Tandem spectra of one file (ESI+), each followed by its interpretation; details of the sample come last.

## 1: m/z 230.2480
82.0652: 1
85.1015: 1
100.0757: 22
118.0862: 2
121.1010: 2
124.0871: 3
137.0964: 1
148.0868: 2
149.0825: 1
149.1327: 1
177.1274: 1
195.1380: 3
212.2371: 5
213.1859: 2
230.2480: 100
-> Likely formula C14H31NO ([M+H]+, ion C14H32NO+). RT 9.5 min.

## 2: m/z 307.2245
249.1826: 75 [C14H26NaO2+]
307.2240: 100 [precursor]
-> Ion formula probably C17H32NaO3+. RT 9.6 min.

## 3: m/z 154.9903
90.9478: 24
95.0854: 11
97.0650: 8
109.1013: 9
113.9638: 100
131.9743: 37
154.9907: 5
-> Likely iron adduct ion: FeC4H7N2O+. RT 9.6 min.

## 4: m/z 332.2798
83.0858: 14 [C6H11+]
93.0700: 12 [C7H9+]
95.0856: 38 [C7H11+]
97.0649: 12 [C6H9O+]
107.0701: 5 [C4H11O3+]
107.0856: 26 [C8H11+]
109.1013: 22 [C8H13+]
111.0805: 4 [C7H11O+]
119.0854: 5 [C9H11+]
121.1012: 19 [C9H13+]
123.1168: 5 [C9H15+]
125.0962: 6 [C8H13O+]
135.1168: 100 [C10H15+]
149.0600: 8
149.1326: 14 [C11H17+]
153.1276: 26 [C10H17O+]
191.1795: 46
209.1901: 8
-> Likely formula C18H34O4 ([M+NH4]+, ion C18H38NO4+). RT 9.6 min.
Structure candidates for C18H34O4 [M+NH4]+, most likely first: CC(C)CC(C)(C#CC(C)(CC(C)C)OCCO)OCCO 29%; other 71%

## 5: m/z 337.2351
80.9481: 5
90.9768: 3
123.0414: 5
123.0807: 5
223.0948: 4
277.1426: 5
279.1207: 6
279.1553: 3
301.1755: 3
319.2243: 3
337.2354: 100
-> Ion formula probably C18H34NaO4+. RT 9.7 min.

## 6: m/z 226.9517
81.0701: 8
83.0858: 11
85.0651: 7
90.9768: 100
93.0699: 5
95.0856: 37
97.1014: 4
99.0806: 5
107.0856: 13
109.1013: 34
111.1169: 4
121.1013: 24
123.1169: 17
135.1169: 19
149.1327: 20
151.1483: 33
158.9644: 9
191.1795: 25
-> Likely salt cluster ion: C3H3O6Na4+. RT 9.7 min.

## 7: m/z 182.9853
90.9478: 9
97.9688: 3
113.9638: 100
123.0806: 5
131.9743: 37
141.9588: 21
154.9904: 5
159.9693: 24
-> Reads as inorganic or metal-containing ion. RT 9.7 min.

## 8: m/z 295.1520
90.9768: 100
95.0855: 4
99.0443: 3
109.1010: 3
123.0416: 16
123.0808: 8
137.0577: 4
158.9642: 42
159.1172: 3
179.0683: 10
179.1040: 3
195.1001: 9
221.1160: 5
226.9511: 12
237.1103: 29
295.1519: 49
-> Ion formula probably C14H24NaO5+. Some main peaks are unassigned, so the spectrum may be mixed. RT 9.8 min.

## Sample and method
Acquired on: Q Exactive
Run type: blank
Dataset: DOM - Patagonia Fjord
MassIVE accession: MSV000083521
